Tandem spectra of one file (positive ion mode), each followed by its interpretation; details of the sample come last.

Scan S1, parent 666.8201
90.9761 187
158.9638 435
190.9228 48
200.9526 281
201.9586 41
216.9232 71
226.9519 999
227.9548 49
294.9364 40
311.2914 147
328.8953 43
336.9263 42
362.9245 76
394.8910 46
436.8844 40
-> Likely inorganic or metal-containing ion. Confidence 0.80. RT 12.1 min.

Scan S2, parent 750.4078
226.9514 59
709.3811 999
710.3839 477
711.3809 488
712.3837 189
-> Tentative formulas, best first: C39H60NO13+, score 0.10. RT 12.1 min.

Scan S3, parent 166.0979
66.0347 63 <C4H4N+>
83.0627 137
107.0610 999 <C6H7N2+ (C2H5NO lost)>
109.0756 47 <C6H9N2+ (C2H3NO lost)>
123.0879 90
124.0868 711 <C6H10N3+ (C2H2O lost)>
125.0748 60
148.0865 276 <C8H10N3+ (H2O lost)>
149.0887 44
-> C8H12N3O+; most likely C8H11N3O as [M+H]+. No structure assigned. A better scan would help confirm this. Confidence 0.71. RT 12.2 min.

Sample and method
Source given for the study: Marine Sediment
Instrument: impact
Study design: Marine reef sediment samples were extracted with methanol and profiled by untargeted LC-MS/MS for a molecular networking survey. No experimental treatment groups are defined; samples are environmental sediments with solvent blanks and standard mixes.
Material: marine reef sediment
Method: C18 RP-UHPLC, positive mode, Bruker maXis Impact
Extract: 50% methanol
Study: SEED Sediment Samples Dec 2018
